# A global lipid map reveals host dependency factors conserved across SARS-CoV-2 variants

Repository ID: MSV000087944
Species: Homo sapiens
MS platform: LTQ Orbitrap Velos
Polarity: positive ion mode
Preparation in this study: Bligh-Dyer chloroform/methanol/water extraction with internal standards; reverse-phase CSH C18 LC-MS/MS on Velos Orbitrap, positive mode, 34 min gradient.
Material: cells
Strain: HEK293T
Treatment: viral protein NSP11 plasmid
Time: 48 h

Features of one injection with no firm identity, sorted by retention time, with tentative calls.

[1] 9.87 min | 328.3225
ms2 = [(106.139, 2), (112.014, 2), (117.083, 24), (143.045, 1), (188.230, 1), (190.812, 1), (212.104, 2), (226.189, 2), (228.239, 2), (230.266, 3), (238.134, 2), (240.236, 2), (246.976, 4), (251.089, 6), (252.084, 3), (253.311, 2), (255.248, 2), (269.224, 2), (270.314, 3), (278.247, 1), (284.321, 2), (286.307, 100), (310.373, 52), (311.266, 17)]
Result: The ion is C20H42NO2+. Some main peaks are unassigned, so the spectrum may be mixed.

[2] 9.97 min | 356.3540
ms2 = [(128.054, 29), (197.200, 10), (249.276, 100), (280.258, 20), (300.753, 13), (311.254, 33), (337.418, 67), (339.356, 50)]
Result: The ion is C22H46NO2+. Some main peaks are unassigned, so the spectrum may be mixed.

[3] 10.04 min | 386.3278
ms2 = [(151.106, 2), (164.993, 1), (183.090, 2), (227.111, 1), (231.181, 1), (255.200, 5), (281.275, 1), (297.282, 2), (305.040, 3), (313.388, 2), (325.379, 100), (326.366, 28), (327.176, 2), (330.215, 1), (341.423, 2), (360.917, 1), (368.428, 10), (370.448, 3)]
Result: Ion formula probably C22H44NO4+. A better scan would help confirm this. Some main peaks are unassigned, so the spectrum may be mixed.

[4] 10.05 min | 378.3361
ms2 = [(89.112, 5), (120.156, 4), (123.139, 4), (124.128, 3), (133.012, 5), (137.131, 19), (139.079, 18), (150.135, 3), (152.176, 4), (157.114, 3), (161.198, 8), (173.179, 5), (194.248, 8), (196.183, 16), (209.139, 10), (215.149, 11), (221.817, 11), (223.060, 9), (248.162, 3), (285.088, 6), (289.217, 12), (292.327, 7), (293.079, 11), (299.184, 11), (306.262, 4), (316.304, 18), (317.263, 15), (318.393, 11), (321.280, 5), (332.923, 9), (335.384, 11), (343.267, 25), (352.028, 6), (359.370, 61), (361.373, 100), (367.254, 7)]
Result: Ion formula probably C22H45NNaO2+. This ion alone may not settle the call. Some main peaks are unassigned, so the spectrum may be mixed.

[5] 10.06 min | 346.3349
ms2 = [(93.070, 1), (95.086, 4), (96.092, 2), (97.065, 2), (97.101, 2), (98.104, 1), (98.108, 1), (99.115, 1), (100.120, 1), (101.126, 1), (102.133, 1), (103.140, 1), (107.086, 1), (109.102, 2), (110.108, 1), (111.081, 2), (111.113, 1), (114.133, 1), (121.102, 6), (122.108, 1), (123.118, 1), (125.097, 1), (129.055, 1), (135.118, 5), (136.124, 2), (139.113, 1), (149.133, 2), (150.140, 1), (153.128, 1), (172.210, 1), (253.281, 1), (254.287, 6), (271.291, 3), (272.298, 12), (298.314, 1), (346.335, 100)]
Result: Fragments with one fitting formula: 135.118 C10H15+, 121.102 C9H13+, 111.081 C7H11O+, 109.102 C8H13+, 107.086 C8H11+, 97.101 C7H13+, 97.065 C6H9O+, 95.086 C7H11+. Formula: undetermined. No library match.

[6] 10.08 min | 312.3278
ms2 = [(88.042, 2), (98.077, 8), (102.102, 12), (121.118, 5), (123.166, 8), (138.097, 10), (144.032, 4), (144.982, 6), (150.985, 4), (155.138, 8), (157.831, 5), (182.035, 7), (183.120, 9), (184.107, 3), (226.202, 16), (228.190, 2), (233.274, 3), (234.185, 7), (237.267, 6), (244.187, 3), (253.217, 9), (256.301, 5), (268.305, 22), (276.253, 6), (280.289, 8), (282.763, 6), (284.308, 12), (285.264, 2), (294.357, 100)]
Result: Ion formula probably C20H42NO+. A better scan would help confirm this. Some main peaks are unassigned, so the spectrum may be mixed.

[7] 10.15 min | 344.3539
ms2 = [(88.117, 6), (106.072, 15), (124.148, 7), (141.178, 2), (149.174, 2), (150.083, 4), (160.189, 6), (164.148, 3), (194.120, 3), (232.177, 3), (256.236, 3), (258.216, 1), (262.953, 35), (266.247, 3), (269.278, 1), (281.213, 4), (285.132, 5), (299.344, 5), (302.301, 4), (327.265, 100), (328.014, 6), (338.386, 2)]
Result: Ion formula probably C21H46NO2+. Some main peaks are unassigned, so the spectrum may be mixed.

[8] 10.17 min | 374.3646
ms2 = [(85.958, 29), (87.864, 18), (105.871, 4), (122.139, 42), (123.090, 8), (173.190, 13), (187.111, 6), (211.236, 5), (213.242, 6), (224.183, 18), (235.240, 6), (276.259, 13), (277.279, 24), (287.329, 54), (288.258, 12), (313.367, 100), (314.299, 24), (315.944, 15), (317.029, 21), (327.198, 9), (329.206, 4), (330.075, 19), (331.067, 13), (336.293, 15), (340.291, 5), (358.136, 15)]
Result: Ion formula probably C22H48NO3+. Some main peaks are unassigned, so the spectrum may be mixed.

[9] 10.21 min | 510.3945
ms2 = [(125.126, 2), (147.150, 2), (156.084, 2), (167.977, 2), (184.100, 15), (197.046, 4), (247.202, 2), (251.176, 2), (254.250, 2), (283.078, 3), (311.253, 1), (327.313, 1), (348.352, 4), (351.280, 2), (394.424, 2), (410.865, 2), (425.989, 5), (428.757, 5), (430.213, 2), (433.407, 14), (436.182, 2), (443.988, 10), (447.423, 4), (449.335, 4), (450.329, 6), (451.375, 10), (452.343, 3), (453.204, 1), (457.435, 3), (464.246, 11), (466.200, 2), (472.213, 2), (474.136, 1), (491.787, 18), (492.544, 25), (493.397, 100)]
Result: Ion formula probably C26H57NO6P+. Some main peaks are unassigned, so the spectrum may be mixed.

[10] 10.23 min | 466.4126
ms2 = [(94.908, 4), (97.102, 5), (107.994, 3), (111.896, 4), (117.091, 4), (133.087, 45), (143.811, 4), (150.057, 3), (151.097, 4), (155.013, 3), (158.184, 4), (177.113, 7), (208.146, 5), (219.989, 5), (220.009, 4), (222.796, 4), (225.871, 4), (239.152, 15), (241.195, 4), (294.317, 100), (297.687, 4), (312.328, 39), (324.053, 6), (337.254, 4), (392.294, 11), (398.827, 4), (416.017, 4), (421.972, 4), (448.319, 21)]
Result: Ion formula probably C25H56NO6+. Some main peaks are unassigned, so the spectrum may be mixed.

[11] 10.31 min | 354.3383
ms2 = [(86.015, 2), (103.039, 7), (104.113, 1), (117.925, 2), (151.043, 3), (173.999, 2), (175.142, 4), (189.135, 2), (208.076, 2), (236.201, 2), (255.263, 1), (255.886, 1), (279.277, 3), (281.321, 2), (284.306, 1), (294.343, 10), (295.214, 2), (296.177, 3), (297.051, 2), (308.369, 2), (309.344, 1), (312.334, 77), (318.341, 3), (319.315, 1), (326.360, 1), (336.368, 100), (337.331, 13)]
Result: Ion formula probably C22H44NO2+. Some main peaks are unassigned, so the spectrum may be mixed.

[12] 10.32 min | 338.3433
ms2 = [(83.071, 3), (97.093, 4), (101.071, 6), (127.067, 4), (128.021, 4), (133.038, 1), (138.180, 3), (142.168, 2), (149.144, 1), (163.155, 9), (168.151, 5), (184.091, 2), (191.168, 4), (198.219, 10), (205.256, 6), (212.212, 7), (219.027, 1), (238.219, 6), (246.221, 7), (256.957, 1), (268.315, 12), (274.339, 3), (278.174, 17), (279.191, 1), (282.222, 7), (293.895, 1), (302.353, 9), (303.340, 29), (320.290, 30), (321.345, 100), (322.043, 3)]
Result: Ion formula probably C22H44NO+. A better scan would help confirm this. Some main peaks are unassigned, so the spectrum may be mixed.

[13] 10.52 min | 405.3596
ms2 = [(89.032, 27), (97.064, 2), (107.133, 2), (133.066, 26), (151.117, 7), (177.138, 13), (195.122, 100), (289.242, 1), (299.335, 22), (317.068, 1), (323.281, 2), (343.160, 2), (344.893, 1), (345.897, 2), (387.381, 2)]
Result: The ion is C23H49O5+. A better scan would help confirm this.

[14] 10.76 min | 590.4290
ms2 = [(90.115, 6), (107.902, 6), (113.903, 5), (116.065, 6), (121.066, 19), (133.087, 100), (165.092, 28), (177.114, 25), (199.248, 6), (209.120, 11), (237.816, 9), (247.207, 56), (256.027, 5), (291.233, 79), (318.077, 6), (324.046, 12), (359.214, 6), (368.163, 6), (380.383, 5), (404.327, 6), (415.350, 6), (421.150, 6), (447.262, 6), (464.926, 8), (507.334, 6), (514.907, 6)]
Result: [M+NH4]+ of C31H56O9; a weak lead is CCCCCCCCCc1ccc(OCCOCCOCCOCCOCCOCCOCCOCCO)cc1 or something close to it. (p = 0.52).
Candidates for C31H56O9 [M+NH4]+, with the chance of each: CCCCCCCCCc1ccc(OCCOCCOCCOCCOCCOCCOCCOCCO)cc1 (0.33); CCC(C)CCC(CC)c1ccc(OCCOCCOCCOCCOCCOCCOCCOCCO)cc1 (0.04); CCCCCCC(C)(C)c1ccc(OCCOCCOCCOCCOCCOCCOCCOCCO)cc1 (0.04); CCCCC(CCCC)c1ccc(OCCOCCOCCOCCOCCOCCOCCOCCO)cc1 (0.03); none of these (0.56)

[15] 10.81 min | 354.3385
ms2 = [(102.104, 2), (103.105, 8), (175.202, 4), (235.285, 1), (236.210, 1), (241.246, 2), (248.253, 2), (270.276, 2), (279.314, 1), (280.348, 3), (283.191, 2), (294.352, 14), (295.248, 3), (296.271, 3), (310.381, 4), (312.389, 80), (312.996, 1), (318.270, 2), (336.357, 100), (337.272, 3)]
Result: Ion formula probably C22H44NO2+. A better scan would help confirm this. Some main peaks are unassigned, so the spectrum may be mixed.

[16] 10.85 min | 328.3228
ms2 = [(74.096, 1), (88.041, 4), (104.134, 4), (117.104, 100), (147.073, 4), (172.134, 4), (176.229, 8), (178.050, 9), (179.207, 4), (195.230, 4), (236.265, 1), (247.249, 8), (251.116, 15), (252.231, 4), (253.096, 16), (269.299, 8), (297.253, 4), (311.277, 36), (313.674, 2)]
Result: Ion formula probably C20H42NO2+. Some main peaks are unassigned, so the spectrum may be mixed.
